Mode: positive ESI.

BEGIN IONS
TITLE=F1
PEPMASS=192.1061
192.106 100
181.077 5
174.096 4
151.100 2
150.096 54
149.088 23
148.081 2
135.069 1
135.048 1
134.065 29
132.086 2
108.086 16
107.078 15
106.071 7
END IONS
Losses from the precursor: C2H2O to 150.096. Ranked ion formulas (unconfirmed): C8H18NO2S+ (score 0.69, explains 57%). If right, neutral C8H17NO2S, [M+H]+. Assuming C8H18NO2S+: fragments: 174.096 C8H16NOS+, 150.096 C6H16NOS+, 134.065 C5H12NOS+. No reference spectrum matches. tR 3.0 min.

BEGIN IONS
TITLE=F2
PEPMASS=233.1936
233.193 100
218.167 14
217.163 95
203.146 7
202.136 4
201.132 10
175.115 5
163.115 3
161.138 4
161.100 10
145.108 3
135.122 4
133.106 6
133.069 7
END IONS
Ranked ion formulas (unconfirmed): C13H29OS+ (score 0.37, explains 62%). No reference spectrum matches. tR 4.1 min.

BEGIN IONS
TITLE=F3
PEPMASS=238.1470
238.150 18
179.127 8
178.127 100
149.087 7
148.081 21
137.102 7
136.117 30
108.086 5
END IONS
Losses from the precursor: C2H4O2 to 178.127. Ranked ion formulas (unconfirmed): C10H24NO3S+ (score 0.20, explains 57%). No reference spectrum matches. tR 4.6 min.

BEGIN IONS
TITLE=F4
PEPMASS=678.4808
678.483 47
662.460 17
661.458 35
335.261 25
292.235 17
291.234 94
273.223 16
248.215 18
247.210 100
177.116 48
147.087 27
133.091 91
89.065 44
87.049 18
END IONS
Losses from the precursor: NH3 to 661.458. Ion formula probably C35H68NO11+. tR 6.2 min.

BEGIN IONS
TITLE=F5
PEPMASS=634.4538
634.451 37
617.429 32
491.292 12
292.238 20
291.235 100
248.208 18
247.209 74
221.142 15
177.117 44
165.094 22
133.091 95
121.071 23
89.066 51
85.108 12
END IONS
Losses from the precursor: NH3 to 617.429. The ion is C33H64NO10+. Much of the strong signal is not assigned to this ion. tR 6.2 min.

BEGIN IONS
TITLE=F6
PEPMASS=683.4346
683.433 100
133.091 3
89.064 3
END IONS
Ion formula probably C35H64NaO11+. This ion alone may not settle the call. tR 6.2 min.

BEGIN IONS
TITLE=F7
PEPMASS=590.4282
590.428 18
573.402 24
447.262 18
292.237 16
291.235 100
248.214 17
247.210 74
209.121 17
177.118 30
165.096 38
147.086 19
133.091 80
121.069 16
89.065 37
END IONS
Losses from the precursor: NH3 to 573.402. Ion formula probably C31H60NO9+. This scan alone may not settle the call. tR 6.2 min.

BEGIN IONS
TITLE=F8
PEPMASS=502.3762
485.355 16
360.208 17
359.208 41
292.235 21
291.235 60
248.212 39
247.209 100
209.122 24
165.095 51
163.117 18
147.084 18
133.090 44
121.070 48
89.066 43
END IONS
Ion formula probably C27H52NO7+. The call may need more than this one scan. tR 6.2 min.

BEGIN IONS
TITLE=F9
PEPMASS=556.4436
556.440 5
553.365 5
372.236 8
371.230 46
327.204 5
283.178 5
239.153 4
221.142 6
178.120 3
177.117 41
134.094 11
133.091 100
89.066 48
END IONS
Ion formula probably C28H62NO9+. The call may need more than this one scan. Much of the strong signal is not assigned to this ion. tR 6.3 min.

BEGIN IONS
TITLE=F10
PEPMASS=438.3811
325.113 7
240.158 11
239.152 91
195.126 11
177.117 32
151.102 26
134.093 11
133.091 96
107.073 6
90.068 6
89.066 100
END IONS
Ion formula probably C23H52NO6+. This scan alone may not settle the call. Much of the strong signal is not assigned to this ion. tR 6.7 min.

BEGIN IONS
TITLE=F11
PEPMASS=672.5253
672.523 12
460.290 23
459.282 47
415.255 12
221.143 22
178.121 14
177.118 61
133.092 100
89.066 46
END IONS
Ranked ion formulas (unconfirmed): C38H74NO6S+ (score 0.23, explains 86%). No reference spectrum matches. tR 6.8 min.

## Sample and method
Organism or sample type: Staphylococcus aureus
Instrument: maXis
Preparation in this study: Untargeted reversed-phase C18 HRLC-MS/MS on a maXis instrument.
Medium: RPMI
Method: RP-C18 untargeted LC-MS/MS, maXis
Project: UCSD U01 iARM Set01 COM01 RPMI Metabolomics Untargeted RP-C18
Tags: UCSD U01
